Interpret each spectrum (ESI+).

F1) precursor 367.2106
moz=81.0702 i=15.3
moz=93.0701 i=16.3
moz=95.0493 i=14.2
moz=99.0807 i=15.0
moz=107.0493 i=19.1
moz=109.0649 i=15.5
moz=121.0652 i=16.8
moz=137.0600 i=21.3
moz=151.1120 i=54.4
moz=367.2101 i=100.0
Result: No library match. No formula scored well. By mass alone: 93.0701 C7H9+, 81.0702 C6H9+. Observed at 2.5 min.

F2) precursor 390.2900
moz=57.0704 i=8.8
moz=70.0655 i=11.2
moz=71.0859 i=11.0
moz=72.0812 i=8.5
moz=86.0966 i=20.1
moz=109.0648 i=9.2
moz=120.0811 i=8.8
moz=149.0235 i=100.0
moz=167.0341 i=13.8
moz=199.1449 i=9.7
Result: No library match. No formula scored well. By mass alone: 120.0811 C8H10N+, 86.0966 C5H12N+, 72.0812 C4H10N+, 71.0859 C5H11+, 70.0655 C4H8N+, 57.0704 C4H9+. Possible markers: 86.0966 (leucine or isoleucine immonium). Observed at 2.5 min.

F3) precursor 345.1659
moz=71.0494 i=4.4 ion=C4H7O+
moz=72.0811 i=20.2 ion=C4H10N+
moz=74.0239 i=11.8 ion=C2H4NO2+
moz=86.0965 i=67.6 ion=C5H12N+
moz=88.0394 i=31.6 ion=C3H6NO2+
moz=116.0343 i=19.5 ion=C4H6NO3+
moz=134.0448 i=100.0 ion=C4H8NO4+
moz=156.1382 i=4.5 ion=C9H18NO+
moz=168.1020 i=12.1 ion=C9H14NO2+
moz=184.1333 i=53.8 ion=C10H18NO2+
Result: Ion formula probably C15H25N2O7+. Observed at 2.6 min.

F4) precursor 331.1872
moz=56.0501 i=5.3 ion=C3H6N+
moz=72.0811 i=13.5 ion=C4H10N+
moz=74.0604 i=40.3 ion=C3H8NO+
moz=81.0702 i=6.9 ion=C6H9+
moz=86.0966 i=49.0 ion=C5H12N+
moz=102.0550 i=25.4 ion=C4H8NO2+
moz=120.0656 i=100.0 ion=C4H10NO3+
moz=121.0653 i=5.6 ion=C8H9O+
moz=184.1336 i=27.5 ion=C10H18NO2+
moz=313.1757 i=16.2 ion=C15H25N2O5+
Result: Likely formula C15H26N2O6 ([M+H]+, ion C15H27N2O6+). Observed at 2.7 min.

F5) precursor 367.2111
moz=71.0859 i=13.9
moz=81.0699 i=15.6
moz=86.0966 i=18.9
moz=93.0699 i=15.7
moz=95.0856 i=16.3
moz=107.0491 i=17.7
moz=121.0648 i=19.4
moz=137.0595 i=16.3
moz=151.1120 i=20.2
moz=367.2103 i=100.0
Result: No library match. No formula scored well. By mass alone: 95.0856 C7H11+, 93.0699 C7H9+, 86.0966 C5H12N+, 81.0699 C6H9+, 71.0859 C5H11+. Possible markers: 86.0966 (leucine or isoleucine immonium). Observed at 2.7 min.

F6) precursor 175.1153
moz=55.0547 i=7.8 ion=C4H7+
moz=57.0704 i=9.4 ion=C4H9+
moz=62.9903 i=8.2 ion=CH3OS+
moz=69.0702 i=40.6 ion=C5H9+
moz=77.0058 i=33.8 ion=C2H5OS+
moz=81.0701 i=6.0 ion=C6H9+
moz=83.0857 i=19.7 ion=C6H11+
moz=105.0371 i=5.2 ion=C4H9OS+
moz=151.9378 i=8.7
moz=175.1152 i=100.0 ion=C9H19OS+ precursor
Result: Likely formula C9H18OS ([M+H]+, ion C9H19OS+). Observed at 2.7 min.

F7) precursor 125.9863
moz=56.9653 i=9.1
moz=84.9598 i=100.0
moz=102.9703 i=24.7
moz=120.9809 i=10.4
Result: Probably not a sample metabolite as such: calcium adduct ion, CaC3H4NO2+. Observed at 2.7 min.

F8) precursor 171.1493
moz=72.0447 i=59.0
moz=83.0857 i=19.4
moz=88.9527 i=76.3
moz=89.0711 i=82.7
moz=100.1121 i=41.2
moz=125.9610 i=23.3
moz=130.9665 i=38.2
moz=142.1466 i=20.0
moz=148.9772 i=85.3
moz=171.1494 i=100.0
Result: Likely formula C9H18N2O ([M+H]+, ion C9H19N2O+). Observed at 2.7 min.

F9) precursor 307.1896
moz=67.0546 i=34.2 ion=C5H7+
moz=81.0700 i=33.1 ion=C6H9+
moz=101.0598 i=35.1 ion=C5H9O2+
moz=102.0914 i=37.5
moz=109.0650 i=32.4 ion=C7H9O+
moz=109.1013 i=83.0 ion=C8H13+
moz=151.0755 i=100.0 ion=C9H11O2+
moz=207.1383 i=31.2 ion=C13H19O2+
moz=289.1805 i=62.4 ion=C18H25O3+
moz=307.1896 i=39.3 ion=C18H27O4+ precursor
Result: Ion formula probably C18H27O4+. Observed at 2.8 min.

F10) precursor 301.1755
moz=69.0702 i=5.7 ion=C5H9+
moz=71.0495 i=8.4 ion=C4H7O+
moz=81.0701 i=4.9 ion=C6H9+
moz=86.0966 i=100.0 ion=C5H12N+
moz=90.0551 i=86.3 ion=C3H8NO2+
moz=102.0916 i=11.5 ion=C5H12NO+
moz=123.1171 i=6.4 ion=C9H15+
moz=156.1387 i=5.5 ion=C9H18NO+
moz=184.1335 i=77.2 ion=C10H18NO2+
moz=265.1800 i=5.7
Result: Likely formula C14H24N2O5 ([M+H]+, ion C14H25N2O5+). A better scan would help confirm this. Observed at 2.8 min.

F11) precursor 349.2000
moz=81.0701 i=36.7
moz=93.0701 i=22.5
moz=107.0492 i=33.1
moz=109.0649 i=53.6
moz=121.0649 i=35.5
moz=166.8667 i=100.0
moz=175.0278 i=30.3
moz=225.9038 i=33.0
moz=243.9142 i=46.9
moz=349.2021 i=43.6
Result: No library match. No formula scored well. By mass alone: 93.0701 C7H9+, 81.0701 C6H9+. Observed at 2.8 min.

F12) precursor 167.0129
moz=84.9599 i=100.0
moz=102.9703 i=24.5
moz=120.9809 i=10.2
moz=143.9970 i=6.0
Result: Likely inorganic or metal-containing ion. Observed at 2.8 min.

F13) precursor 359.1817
moz=57.0704 i=23.7 ion=C4H9+
moz=69.0703 i=4.2 ion=C5H9+
moz=74.0239 i=11.2 ion=C2H4NO2+
moz=85.0650 i=6.4 ion=C5H9O+
moz=86.0966 i=100.0 ion=C5H12N+
moz=88.0394 i=34.1 ion=C3H6NO2+
moz=116.0343 i=18.3 ion=C4H6NO3+
moz=134.0449 i=91.6 ion=C4H8NO4+
moz=170.1544 i=4.1 ion=C10H20NO+
moz=198.1490 i=49.3 ion=C11H20NO2+
Result: Likely formula C16H26N2O7 ([M+H]+, ion C16H27N2O7+). Observed at 2.9 min.

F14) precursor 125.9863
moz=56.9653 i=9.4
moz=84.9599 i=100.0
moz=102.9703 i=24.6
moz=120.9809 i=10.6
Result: Probably not a sample metabolite as such: calcium adduct ion, CaC3H4NO2+. Observed at 2.9 min.

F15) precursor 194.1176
moz=58.0656 i=17.2 ion=C3H8N+
moz=89.0599 i=2.7
moz=107.0492 i=2.7 ion=C7H7O+
moz=135.0442 i=55.0 ion=C8H7O2+
moz=194.1178 i=100.0 ion=C11H16NO2+ precursor
Result: Likely formula C11H16NO2 ([M]+, ion C11H16NO2+). Observed at 3.0 min.
Candidates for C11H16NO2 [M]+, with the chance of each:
  (4-carboxyphenyl)methyl-trimethylazanium, C[N+](C)(C)Cc1ccc(C(=O)O)cc1 0.57
  (3-carboxyphenyl)methyl-trimethylazanium, C[N+](C)(C)Cc1cccc(C(=O)O)c1 0.06
  not listed 0.37

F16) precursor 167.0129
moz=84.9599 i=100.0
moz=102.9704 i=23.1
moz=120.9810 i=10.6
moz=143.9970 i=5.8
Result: Likely inorganic or metal-containing ion. Observed at 3.2 min.

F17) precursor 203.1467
moz=57.0704 i=12.2 ion=C4H9+
moz=62.9903 i=13.5 ion=CH3OS+
moz=69.0703 i=14.5 ion=C5H9+
moz=71.0859 i=12.6 ion=C5H11+
moz=77.0058 i=21.7 ion=C2H5OS+
moz=83.0857 i=17.4 ion=C6H11+
moz=97.1013 i=19.5 ion=C7H13+
moz=105.0369 i=31.1 ion=C4H9OS+
moz=163.0881 i=16.1
moz=203.1466 i=100.0 ion=C11H23OS+ precursor
Result: Likely formula C11H22OS ([M+H]+, ion C11H23OS+). Observed at 3.2 min.

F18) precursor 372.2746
moz=91.0544 i=31.7 ion=C7H7+
moz=105.0700 i=36.5 ion=C8H9+
moz=117.0701 i=45.1 ion=C9H9+
moz=130.0654 i=39.4
moz=133.1013 i=39.9 ion=C10H13+
moz=148.0759 i=64.7
moz=161.0964 i=38.5 ion=C11H13O+
moz=192.0659 i=28.4
moz=252.1380 i=29.7
moz=295.1439 i=100.0
Result: Ion formula C20H38NO5+; adduct and structure open. Observed at 3.3 min.

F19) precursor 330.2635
moz=81.0701 i=35.0 ion=C6H9+
moz=95.0856 i=21.8 ion=C7H11+
moz=100.0757 i=17.3 ion=C5H10NO+
moz=109.1014 i=19.3 ion=C8H13+
moz=115.0391 i=100.0 ion=C5H7O3+
moz=121.1016 i=16.9 ion=C9H13+
moz=123.1169 i=55.3 ion=C9H15+
moz=190.0712 i=35.4
moz=237.1854 i=28.1 ion=C15H25O2+
moz=268.2270 i=59.5 ion=C16H30NO2+
Result: Ion formula probably C18H36NO4+. Observed at 3.3 min.

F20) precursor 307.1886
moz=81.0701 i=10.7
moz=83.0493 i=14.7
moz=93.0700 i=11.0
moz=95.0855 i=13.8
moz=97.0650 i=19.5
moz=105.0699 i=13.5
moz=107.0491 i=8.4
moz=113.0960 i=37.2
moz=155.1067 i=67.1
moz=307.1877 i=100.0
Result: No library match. Candidate ion formulas, none certain: C18H27O4+ (score 0.76, explains 96%). Assuming C18H27O4+: fragment formulas: 155.1067 C9H15O2+, 113.0960 C7H13O+, 107.0491 C7H7O+, 105.0699 C8H9+, 97.0650 C6H9O+, 95.0855 C7H11+, 93.0700 C7H9+, 83.0493 C5H7O+, 81.0701 C6H9+. Observed at 3.3 min.

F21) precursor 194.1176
moz=57.0704 i=3.1 ion=C4H9+
moz=58.0656 i=16.7 ion=C3H8N+
moz=89.0598 i=2.5
moz=107.0491 i=2.7 ion=C7H7O+
moz=109.1013 i=2.7 ion=C8H13+
moz=135.0441 i=54.0 ion=C8H7O2+
moz=194.1177 i=100.0 ion=C11H16NO2+ precursor
Result: Likely formula C11H16NO2 ([M]+, ion C11H16NO2+). Observed at 3.4 min.
Candidates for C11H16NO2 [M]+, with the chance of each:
  (4-carboxyphenyl)methyl-trimethylazanium, C[N+](C)(C)Cc1ccc(C(=O)O)cc1 0.46
  not listed 0.54

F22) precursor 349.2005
moz=81.0702 i=31.8 ion=C6H9+
moz=83.0493 i=34.7 ion=C5H7O+
moz=93.0699 i=27.3 ion=C7H9+
moz=95.0856 i=49.6 ion=C7H11+
moz=101.0597 i=45.6 ion=C5H9O2+
moz=109.1014 i=28.2 ion=C8H13+
moz=113.0599 i=41.2 ion=C6H9O2+
moz=115.0754 i=55.8 ion=C6H11O2+
moz=155.1069 i=32.1 ion=C9H15O2+
moz=349.1991 i=100.0 ion=C20H29O5+ precursor
Result: Likely formula C20H28O5 ([M+H]+, ion C20H29O5+). Observed at 3.4 min.

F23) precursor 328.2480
moz=69.0702 i=25.5 ion=C5H9+
moz=81.0701 i=54.8 ion=C6H9+
moz=93.0699 i=31.7 ion=C7H9+
moz=95.0491 i=31.9 ion=C6H7O+
moz=95.0856 i=27.2 ion=C7H11+
moz=123.0806 i=30.6 ion=C8H11O+
moz=127.0753 i=84.4 ion=C7H11O2+
moz=133.1012 i=31.5 ion=C10H13+
moz=151.1117 i=39.7 ion=C10H15O+
moz=265.1800 i=100.0 ion=C16H25O3+
Result: Likely formula C18H30O4 ([M+NH4]+, ion C18H34NO4+). Observed at 3.5 min.
Candidates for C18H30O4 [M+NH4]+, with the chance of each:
  Sterebin A, CC(=O)C=CC1C(C)(O)C(O)C(O)C2C(C)(C)CCCC21C 0.33
  not listed 0.67

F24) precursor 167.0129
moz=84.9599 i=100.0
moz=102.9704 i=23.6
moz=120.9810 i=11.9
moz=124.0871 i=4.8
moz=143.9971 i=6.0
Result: Likely inorganic or metal-containing ion. Observed at 3.5 min.

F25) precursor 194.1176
moz=58.0656 i=16.7 ion=C3H8N+
moz=89.0600 i=2.2
moz=107.0493 i=2.4 ion=C7H7O+
moz=135.0442 i=52.7 ion=C8H7O2+
moz=136.0474 i=2.6
moz=194.1179 i=100.0 ion=C11H16NO2+ precursor
Result: Likely formula C11H16NO2 ([M]+, ion C11H16NO2+). Observed at 3.6 min.
Candidates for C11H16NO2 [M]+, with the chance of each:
  (4-carboxyphenyl)methyl-trimethylazanium, C[N+](C)(C)Cc1ccc(C(=O)O)cc1 0.57
  (3-carboxyphenyl)methyl-trimethylazanium, C[N+](C)(C)Cc1cccc(C(=O)O)c1 0.06
  not listed 0.37

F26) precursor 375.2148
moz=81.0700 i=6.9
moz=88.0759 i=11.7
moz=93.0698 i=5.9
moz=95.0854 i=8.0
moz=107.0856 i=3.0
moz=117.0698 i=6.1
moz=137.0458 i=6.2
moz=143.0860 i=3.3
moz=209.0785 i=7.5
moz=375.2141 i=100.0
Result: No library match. No formula scored well. By mass alone: 143.0860 C11H11+, 117.0698 C9H9+, 107.0856 C8H11+, 95.0854 C7H11+, 93.0698 C7H9+, 88.0759 C4H10NO+, 81.0700 C6H9+. Observed at 3.6 min.

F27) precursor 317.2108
moz=67.0546 i=49.0 ion=C5H7+
moz=71.0859 i=58.0 ion=C5H11+
moz=81.0701 i=68.5 ion=C6H9+
moz=117.0699 i=43.8 ion=C9H9+
moz=119.0857 i=44.4 ion=C9H11+
moz=131.0856 i=49.5 ion=C10H11+
moz=151.1119 i=45.6 ion=C10H15O+
moz=215.1435 i=48.2 ion=C15H19O+
moz=299.1996 i=65.3 ion=C18H28NaO2+
moz=317.2106 i=100.0 ion=C18H30NaO3+ precursor
Result: Ion formula probably C18H30NaO3+. This ion alone may not settle the call. Observed at 3.7 min.

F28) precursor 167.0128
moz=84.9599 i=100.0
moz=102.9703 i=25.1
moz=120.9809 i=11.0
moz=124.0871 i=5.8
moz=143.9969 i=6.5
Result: Likely inorganic or metal-containing ion. Observed at 3.7 min.

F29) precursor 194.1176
moz=58.0656 i=16.5 ion=C3H8N+
moz=89.0598 i=2.3
moz=107.0492 i=2.4 ion=C7H7O+
moz=135.0441 i=53.7 ion=C8H7O2+
moz=136.0474 i=2.2
moz=194.1178 i=100.0 ion=C11H16NO2+ precursor
Result: Likely formula C11H16NO2 ([M]+, ion C11H16NO2+). Observed at 3.7 min.
Candidates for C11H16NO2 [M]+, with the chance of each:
  (4-carboxyphenyl)methyl-trimethylazanium, C[N+](C)(C)Cc1ccc(C(=O)O)cc1 0.57
  (3-carboxyphenyl)methyl-trimethylazanium, C[N+](C)(C)Cc1cccc(C(=O)O)c1 0.06
  not listed 0.37

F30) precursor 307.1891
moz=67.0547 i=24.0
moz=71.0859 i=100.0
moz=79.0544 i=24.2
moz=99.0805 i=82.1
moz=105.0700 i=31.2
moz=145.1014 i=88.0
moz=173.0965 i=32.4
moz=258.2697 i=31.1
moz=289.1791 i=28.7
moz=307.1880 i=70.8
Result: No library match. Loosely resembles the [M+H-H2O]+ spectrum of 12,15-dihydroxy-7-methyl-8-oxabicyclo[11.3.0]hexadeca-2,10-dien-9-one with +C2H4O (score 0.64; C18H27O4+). Candidate ion formulas, none certain: C18H27O4+ (score 0.86, explains 95%). Assuming C18H27O4+: assigned ions: 289.1791 C18H25O3+, 173.0965 C12H13O+, 145.1014 C11H13+, 105.0700 C8H9+, 99.0805 C6H11O+, 79.0544 C6H7+, 71.0859 C5H11+, 67.0547 C5H7+. Neutral losses: H2O to 289.1791. Observed at 3.8 min.

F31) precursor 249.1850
moz=79.0545 i=50.1 ion=C6H7+
moz=81.0704 i=35.3 ion=C6H9+
moz=93.0700 i=67.4 ion=C7H9+
moz=105.0704 i=37.0 ion=C8H9+
moz=107.0859 i=38.5 ion=C8H11+
moz=119.0857 i=44.2 ion=C9H11+
moz=133.1012 i=41.1 ion=C10H13+
moz=147.1171 i=47.9 ion=C11H15+
moz=162.0429 i=100.0
moz=249.1843 i=75.7 ion=C16H25O2+ precursor
Result: Ion formula C16H25O2+; adduct and structure open. Observed at 3.8 min.

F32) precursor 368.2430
moz=67.0546 i=11.9 ion=C5H7+
moz=71.0858 i=63.7 ion=C5H11+
moz=79.0545 i=12.0 ion=C6H7+
moz=81.0701 i=20.8 ion=C6H9+
moz=95.0853 i=14.7 ion=C7H11+
moz=99.0805 i=100.0 ion=C6H11O+
moz=105.0700 i=21.4 ion=C8H9+
moz=123.0805 i=13.0 ion=C8H11O+
moz=151.0750 i=16.3 ion=C9H11O2+
moz=181.1224 i=28.3 ion=C11H17O2+
Result: Likely formula C20H30O5 ([M+NH4]+, ion C20H34NO5+). Observed at 3.8 min.

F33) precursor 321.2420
moz=81.0700 i=14.8 ion=C6H9+
moz=95.0856 i=16.4 ion=C7H11+
moz=105.0700 i=8.7 ion=C8H9+
moz=107.0858 i=13.4 ion=C8H11+
moz=119.0858 i=12.2 ion=C9H11+
moz=133.1015 i=10.5 ion=C10H13+
moz=191.1431 i=10.5 ion=C13H19O+
moz=275.2366 i=24.6 ion=C19H31O+
moz=285.2197 i=8.5
moz=303.2315 i=100.0 ion=C20H31O2+
Result: Tentatively 12,15-Epoxy-13,14-dimethyloctadeca-12,14,16-trienoic acid, CC=Cc1oc(CCCCCCCCCCC(=O)O)c(C)c1C or a related isomer (C20H32O3, [M+H]+). Observed at 3.8 min.
Candidates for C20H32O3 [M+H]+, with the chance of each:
  12,15-Epoxy-13,14-dimethyloctadeca-12,14,16-trienoic acid, CC=Cc1oc(CCCCCCCCCCC(=O)O)c(C)c1C 0.55
  6-Oxocativic acid, CC1=CC(=O)C2C(C)(C)CCCC2(C)C1CCC(C)CC(=O)O 0.06
  not listed 0.39

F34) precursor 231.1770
moz=55.0547 i=6.5 ion=C4H7+
moz=57.0704 i=13.5 ion=C4H9+
moz=62.9903 i=14.7 ion=CH3OS+
moz=69.0702 i=24.1 ion=C5H9+
moz=71.0857 i=10.9 ion=C5H11+
moz=77.0059 i=9.5 ion=C2H5OS+
moz=83.0857 i=13.9 ion=C6H11+
moz=97.1013 i=10.7 ion=C7H13+
moz=105.0370 i=17.1 ion=C4H9OS+
moz=231.1778 i=100.0 ion=C13H27OS+ precursor
Result: Likely formula C13H26OS ([M+H]+, ion C13H27OS+). Observed at 3.9 min.
Candidates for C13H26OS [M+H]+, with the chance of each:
  1-sulfinyltridecane, CCCCCCCCCCCCC=S=O 0.11
  not listed 0.89

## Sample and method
Source given for the study: environmental samples
Mass spectrometer: Q Exactive
Preparation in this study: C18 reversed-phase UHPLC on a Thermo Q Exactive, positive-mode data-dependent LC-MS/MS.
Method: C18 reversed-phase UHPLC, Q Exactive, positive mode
Title: EMP 500 Metabolomics
Tags: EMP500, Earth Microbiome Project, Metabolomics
